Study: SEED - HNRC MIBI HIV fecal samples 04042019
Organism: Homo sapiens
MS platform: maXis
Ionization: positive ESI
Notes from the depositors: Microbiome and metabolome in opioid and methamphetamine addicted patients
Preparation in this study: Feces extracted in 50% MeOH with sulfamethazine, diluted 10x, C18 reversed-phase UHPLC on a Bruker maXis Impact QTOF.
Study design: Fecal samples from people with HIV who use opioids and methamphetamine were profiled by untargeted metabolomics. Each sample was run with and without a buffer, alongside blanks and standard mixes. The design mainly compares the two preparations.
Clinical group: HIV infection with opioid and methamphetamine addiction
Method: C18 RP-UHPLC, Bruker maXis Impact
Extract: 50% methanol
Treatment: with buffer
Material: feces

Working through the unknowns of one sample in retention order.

{"id": "F1", "precursorMz": 161.1080, "rtS": 71, "data": {"144.0809": [100, "C10H10N+ (loss of NH3)"], "143.0738": 50, "115.0543": [42, "C9H7+ (loss of CH6N2)"], "117.0695": [29, "C9H9+ (loss of CH4N2)"], "91.0541": [17, "C7H7+ (loss of C3H6N2)"], "155.0592": 16, "145.0840": 12, "127.0546": 10, "142.0661": 7, "128.0538": 7, "116.0627": 6, "116.0506": [5, "C8H6N+ (loss of C2H7N)"]}}
Call: [M+H]+ of C10H12N2, probably Tryptamine, NCCc1c[nH]c2ccccc12. Likely class: Indoles and derivatives. (p = 0.83).
Chance of each structure for C10H12N2 [M+H]+: 0.83 Tryptamine, NCCc1c[nH]c2ccccc12 | 0.17 none of these

{"id": "F2", "precursorMz": 346.1990, "rtS": 140, "data": {"187.1078": [100, "C8H15N2O3+"], "142.0869": [58, "C7H12NO2+"], "127.0871": [19, "C6H11N2O+"], "86.0977": [16, "C5H12N+"], "169.0976": [10, "C8H13N2O2+"], "129.1065": 9, "143.0903": 9, "72.0814": [8, "C4H10N+"], "183.1125": [8, "C9H15N2O2+"], "110.0713": [7, "C5H8N3+"], "120.0810": [6, "C8H10N+"], "88.0396": [6, "C3H6NO2+"], "186.1269": [5, "C13H16N+"], "170.0810": [5, "C8H12NO3+"], "84.0817": [4, "C5H10N+"]}}
Call: [M+H]+ of C15H27N3O6; a weak lead is Asp-Val-Leu, CC(C)CC(NC(=O)C(NC(=O)C(N)CC(=O)O)C(C)C)C(=O)O or something close to it. Likely class: Polypeptides. (p = 0.51).
Chance of each structure for C15H27N3O6 [M+H]+: 0.17 Asp-Val-Leu, CC(C)CC(NC(=O)C(NC(=O)C(N)CC(=O)O)C(C)C)C(=O)O | 0.08 Asp-Val-Ile, CCC(C)C(NC(=O)C(NC(=O)C(N)CC(=O)O)C(C)C)C(=O)O | 0.75 none of these

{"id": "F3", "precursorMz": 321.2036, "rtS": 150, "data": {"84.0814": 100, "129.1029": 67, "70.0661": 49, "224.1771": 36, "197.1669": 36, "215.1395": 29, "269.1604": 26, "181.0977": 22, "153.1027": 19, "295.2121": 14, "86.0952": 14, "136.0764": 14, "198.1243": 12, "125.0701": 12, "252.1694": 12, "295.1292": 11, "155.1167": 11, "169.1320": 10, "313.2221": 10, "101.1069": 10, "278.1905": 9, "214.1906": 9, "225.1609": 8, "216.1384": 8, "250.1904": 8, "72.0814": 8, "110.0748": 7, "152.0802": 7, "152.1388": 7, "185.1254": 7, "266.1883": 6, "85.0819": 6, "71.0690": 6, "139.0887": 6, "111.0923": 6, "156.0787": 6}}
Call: Small ions: 111.0923 C6H11N2+, 101.1069 C5H13N2+, 84.0814 C5H10N+, 72.0814 C4H10N+, 70.0661 C4H8N+. Possible markers: 84.0814 (lysine or pipecolate immonium), 70.0661 (proline immonium).

{"id": "F4", "precursorMz": 382.1982, "rtS": 152, "data": {"173.1290": [100, "C8H17N2O2+"], "136.0766": [26, "C8H10NO+"], "129.1024": [24, "C6H13N2O+"], "86.0968": [20, "C5H12N+"], "165.0552": [12, "C9H9O3+"], "182.0814": [12, "C9H12NO3+"], "201.1204": 10, "84.0798": [10, "C5H10N+"], "174.1318": 9, "110.0711": [7, "C5H8N3+"], "156.0753": 6, "128.1097": 6, "228.1728": 5, "130.0895": 5, "123.0436": [4, "C7H7O2+"]}}
Call: C18H28N3O6+; most likely C18H27N3O6 as [M+H]+. No structure assigned. (p = 0.98).
Chance of each structure for C18H27N3O6 [M+H]+: 0.06 Ser-Leu-Tyr, CC(C)CC(NC(=O)C(N)CO)C(=O)NC(Cc1ccc(O)cc1)C(=O)O | 0.04 Ser-Ile-Tyr, CCC(C)C(NC(=O)C(N)CO)C(=O)NC(Cc1ccc(O)cc1)C(=O)O | 0.90 none of these

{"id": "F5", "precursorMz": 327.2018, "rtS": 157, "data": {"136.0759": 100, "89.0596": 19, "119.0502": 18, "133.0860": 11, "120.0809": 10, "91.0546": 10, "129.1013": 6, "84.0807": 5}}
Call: Small ions: 120.0809 C8H10N+, 91.0546 C7H7+, 89.0596 C4H9O2+. Possible markers: 89.0596 (polyethylene glycol unit). Candidate ion formulas, none certain: C15H27N4O4+ 0.28.

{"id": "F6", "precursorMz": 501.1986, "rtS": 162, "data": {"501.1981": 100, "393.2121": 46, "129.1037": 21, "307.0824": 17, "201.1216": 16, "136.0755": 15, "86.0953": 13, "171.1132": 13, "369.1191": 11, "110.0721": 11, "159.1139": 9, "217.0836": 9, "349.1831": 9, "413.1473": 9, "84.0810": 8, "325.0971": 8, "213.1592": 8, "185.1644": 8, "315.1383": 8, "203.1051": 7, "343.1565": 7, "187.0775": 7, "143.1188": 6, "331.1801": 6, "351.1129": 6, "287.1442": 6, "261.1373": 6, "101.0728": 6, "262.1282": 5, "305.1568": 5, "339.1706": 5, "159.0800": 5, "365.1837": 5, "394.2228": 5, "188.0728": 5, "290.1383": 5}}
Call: Small ions: 129.1037 C6H13N2O+, 84.0810 C5H10N+. Possible markers: 84.0810 (lysine or pipecolate immonium).

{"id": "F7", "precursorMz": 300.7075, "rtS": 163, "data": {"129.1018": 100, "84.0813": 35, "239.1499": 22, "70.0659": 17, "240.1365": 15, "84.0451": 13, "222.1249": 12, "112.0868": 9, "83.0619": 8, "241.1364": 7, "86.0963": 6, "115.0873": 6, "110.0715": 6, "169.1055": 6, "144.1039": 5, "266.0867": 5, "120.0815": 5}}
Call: Small ions: 86.0963 C5H12N+, 84.0813 C5H10N+, 84.0451 C4H6NO+, 83.0619 C4H7N2+, 70.0659 C4H8N+. Possible markers: 84.0813 (lysine or pipecolate immonium), 70.0659 (proline immonium).

{"id": "F8", "precursorMz": 366.2029, "rtS": 164, "data": {"173.1286": [100, "C8H17N2O2+"], "136.0761": [64, "C8H10NO+"], "129.1028": [44, "C6H13N2O+"], "110.0715": [28, "C5H8N3+"], "84.0820": [18, "C5H10N+"], "207.1139": [16, "C11H15N2O2+"], "101.0716": [16, "C4H9N2O+"], "120.0798": [15, "C8H10N+"], "86.0966": [15, "C5H12N+"], "174.1314": 13, "225.1037": 12, "72.0815": [12, "C4H10N+"], "112.0884": 11, "201.1234": [11, "C9H17N2O3+"], "137.0771": 10, "110.0991": 9, "128.1064": [7, "C7H14NO+"], "107.0479": 6, "167.0857": [6, "C13H11+"], "84.0457": [6, "C4H6NO+"], "104.0537": 6, "198.1227": [5, "C9H16N3O2+"], "74.0588": 5, "115.0882": [5, "C5H11N2O+"], "85.0844": 5, "166.0869": [5, "C9H12NO2+"], "130.1092": 4, "184.1071": [4, "C8H14N3O2+"], "85.0418": 4, "87.1016": 4, "130.0852": 4}}
Call: C18H28N3O5+; most likely C18H27N3O5 as [M+H]+. No structure assigned. (p = 0.96).
Chance of each structure for C18H27N3O5 [M+H]+: 0.05 Ala-Tyr-Leu, CC(C)CC(NC(=O)C(Cc1ccc(O)cc1)NC(=O)C(C)N)C(=O)O | 0.04 Ala-Tyr-Ile, CCC(C)C(NC(=O)C(Cc1ccc(O)cc1)NC(=O)C(C)N)C(=O)O | 0.04 Tyr-Ala-Leu, CC(C)CC(NC(=O)C(C)NC(=O)C(N)Cc1ccc(O)cc1)C(=O)O | 0.87 none of these

{"id": "F9", "precursorMz": 396.2130, "rtS": 165, "data": {"136.0757": [100, "C8H10NO+"], "129.1024": [73, "C6H13N2O+"], "84.0814": [45, "C5H10N+"], "165.0552": [37, "C9H9O3+"], "110.0707": [23, "C5H8N3+"], "182.0800": 22, "185.1673": 21, "187.1433": [19, "C9H19N2O2+"], "120.0795": 15, "72.0815": [15, "C4H10N+"], "86.0968": [15, "C5H12N+"], "119.0501": [12, "C8H7O+"], "123.0431": 12, "231.1274": 12, "112.0877": [11, "C5H10N3+"], "130.1061": 9, "181.0991": [9, "C9H13N2O2+"], "266.1651": [8, "C17H20N3+"], "84.0463": 8, "114.0534": 8, "141.0671": [7, "C6H9N2O2+"], "251.0996": 7, "138.0912": [7, "C8H12NO+"], "251.1548": [7, "C17H19N2+"], "91.0540": [7, "C7H7+"], "140.0703": [6, "C7H10NO2+"], "216.1305": 6, "137.0818": 6, "169.1334": [6, "C9H17N2O+"], "197.1284": [6, "C10H17N2O2+"], "166.0833": [6, "C4H12N3O4+"], "152.1072": [6, "C9H14NO+"], "295.1639": [6, "C15H23N2O4+"], "147.0461": 5, "211.1055": 5, "102.0482": 5}}
Call: Best ion formula, uncertain: C19H30N3O6+. (p = 0.55).
Chance of each structure for C19H29N3O6 [M+H]+: 0.05 Leu-Thr-Tyr, CC(C)CC(N)C(=O)NC(C(=O)NC(Cc1ccc(O)cc1)C(=O)O)C(C)O | 0.04 Thr-Ile-Tyr, CCC(C)C(NC(=O)C(N)C(C)O)C(=O)NC(Cc1ccc(O)cc1)C(=O)O | 0.04 CC(C)C(NC(=O)C(N)C(C)(C)O)C(=O)NC(Cc1ccc(O)cc1)C(=O)O (in silico) | 0.87 none of these

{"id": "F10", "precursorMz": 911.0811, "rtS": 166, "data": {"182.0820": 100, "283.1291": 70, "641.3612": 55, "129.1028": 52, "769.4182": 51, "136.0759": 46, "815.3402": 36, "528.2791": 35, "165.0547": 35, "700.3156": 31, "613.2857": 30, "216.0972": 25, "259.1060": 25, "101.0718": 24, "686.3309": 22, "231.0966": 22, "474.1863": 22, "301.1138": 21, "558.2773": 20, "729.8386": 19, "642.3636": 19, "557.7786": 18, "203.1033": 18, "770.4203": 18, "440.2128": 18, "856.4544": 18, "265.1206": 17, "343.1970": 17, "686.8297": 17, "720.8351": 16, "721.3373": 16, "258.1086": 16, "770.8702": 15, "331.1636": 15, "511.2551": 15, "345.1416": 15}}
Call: Small ions: 101.0718 C4H9N2O+.

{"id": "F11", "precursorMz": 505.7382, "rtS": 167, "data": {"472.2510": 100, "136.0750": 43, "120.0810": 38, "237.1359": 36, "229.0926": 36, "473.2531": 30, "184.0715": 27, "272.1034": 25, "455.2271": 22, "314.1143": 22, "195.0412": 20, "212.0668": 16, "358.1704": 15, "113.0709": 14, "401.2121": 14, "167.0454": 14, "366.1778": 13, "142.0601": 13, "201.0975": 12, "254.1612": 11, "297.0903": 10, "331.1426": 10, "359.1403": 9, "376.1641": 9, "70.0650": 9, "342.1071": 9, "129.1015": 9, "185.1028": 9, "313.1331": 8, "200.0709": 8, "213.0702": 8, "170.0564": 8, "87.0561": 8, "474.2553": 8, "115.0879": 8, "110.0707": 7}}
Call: Small ions: 120.0810 C8H10N+, 115.0879 C5H11N2O+, 87.0561 C3H7N2O+, 70.0650 C4H8N+. Possible markers: 120.0810 (phenylalanine immonium).

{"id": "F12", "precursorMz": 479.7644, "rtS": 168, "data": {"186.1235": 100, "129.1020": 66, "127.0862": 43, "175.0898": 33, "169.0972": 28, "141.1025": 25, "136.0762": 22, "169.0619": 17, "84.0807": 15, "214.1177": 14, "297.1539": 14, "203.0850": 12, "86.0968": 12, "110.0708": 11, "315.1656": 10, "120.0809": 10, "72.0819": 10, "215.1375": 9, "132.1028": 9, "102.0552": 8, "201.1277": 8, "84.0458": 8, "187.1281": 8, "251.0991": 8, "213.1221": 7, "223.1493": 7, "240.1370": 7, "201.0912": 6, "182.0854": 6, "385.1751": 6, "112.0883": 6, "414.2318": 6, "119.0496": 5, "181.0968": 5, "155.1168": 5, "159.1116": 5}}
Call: Small ions: 120.0809 C8H10N+, 102.0552 C4H8NO2+, 86.0968 C5H12N+, 84.0807 C5H10N+, 84.0458 C4H6NO+, 72.0819 C4H10N+.

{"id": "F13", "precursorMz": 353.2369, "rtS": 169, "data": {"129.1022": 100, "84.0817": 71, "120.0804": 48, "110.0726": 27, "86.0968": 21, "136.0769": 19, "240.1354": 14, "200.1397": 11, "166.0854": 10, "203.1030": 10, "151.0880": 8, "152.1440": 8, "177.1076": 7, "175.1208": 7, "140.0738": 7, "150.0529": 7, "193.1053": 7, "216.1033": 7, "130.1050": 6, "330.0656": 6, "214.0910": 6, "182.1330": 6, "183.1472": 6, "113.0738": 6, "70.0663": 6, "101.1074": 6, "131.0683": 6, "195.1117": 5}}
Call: Small ions: 152.1440 C10H18N+, 136.0769 C8H10NO+, 101.1074 C5H13N2+, 86.0968 C5H12N+, 84.0817 C5H10N+, 70.0663 C4H8N+. Possible markers: 136.0769 (tyrosine immonium), 86.0968 (leucine or isoleucine immonium), 84.0817 (lysine or pipecolate immonium).

{"id": "F14", "precursorMz": 388.2547, "rtS": 170, "data": {"89.0600": [100, "C4H9O2+ (piece *CCOCCO)"], "133.0860": [86, "C6H13O3+ (piece *CCOCCOCCO)"], "177.1119": [27, "C8H17O4+ (piece *CCOCCOCCOCCO)"], "371.2263": [7, "C16H35O9+ (loss of NH3)"], "129.1025": 7, "90.0631": 5, "120.0810": 5, "134.0903": 5}}
Call: [M+NH4]+ of C16H34O9, probably Octaethylene glycol, OCCOCCOCCOCCOCCOCCOCCOCCO. Likely class: Organooxygen compounds. (p = 0.87).
Chance of each structure for C16H34O9 [M+NH4]+: 0.87 Octaethylene glycol, OCCOCCOCCOCCOCCOCCOCCOCCO | 0.13 none of these

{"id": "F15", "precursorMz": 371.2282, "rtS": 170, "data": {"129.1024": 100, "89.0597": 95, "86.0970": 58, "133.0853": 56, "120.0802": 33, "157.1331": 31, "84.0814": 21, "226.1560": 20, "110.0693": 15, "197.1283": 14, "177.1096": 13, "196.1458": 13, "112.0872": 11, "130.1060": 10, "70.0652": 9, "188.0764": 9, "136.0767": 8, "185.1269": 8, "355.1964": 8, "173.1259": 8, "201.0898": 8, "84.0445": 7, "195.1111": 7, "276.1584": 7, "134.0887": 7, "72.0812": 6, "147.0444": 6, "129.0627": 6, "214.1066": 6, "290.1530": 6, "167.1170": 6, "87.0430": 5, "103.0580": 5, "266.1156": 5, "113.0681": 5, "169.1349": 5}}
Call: Small ions: 169.1349 C9H17N2O+, 89.0597 C4H9O2+, 87.0430 C4H7O2+, 86.0970 C5H12N+, 84.0814 C5H10N+, 84.0445 C4H6NO+, 72.0812 C4H10N+, 70.0652 C4H8N+. Possible markers: 89.0597 (polyethylene glycol unit), 86.0970 (leucine or isoleucine immonium), 84.0814 (lysine or pipecolate immonium).

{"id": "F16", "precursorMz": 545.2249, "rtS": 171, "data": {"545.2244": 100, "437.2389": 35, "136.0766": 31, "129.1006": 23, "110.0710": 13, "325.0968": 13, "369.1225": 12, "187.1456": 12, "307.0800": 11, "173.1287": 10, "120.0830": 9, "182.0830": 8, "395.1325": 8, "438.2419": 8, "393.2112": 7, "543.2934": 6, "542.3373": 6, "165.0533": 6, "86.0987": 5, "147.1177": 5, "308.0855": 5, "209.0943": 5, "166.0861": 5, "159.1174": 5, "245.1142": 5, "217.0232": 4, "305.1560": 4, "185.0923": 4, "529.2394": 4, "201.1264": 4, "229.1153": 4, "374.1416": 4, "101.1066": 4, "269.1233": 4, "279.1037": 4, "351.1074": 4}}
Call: Small ions: 159.1174 C12H15+, 147.1177 C11H15+, 101.1066 C5H13N2+.
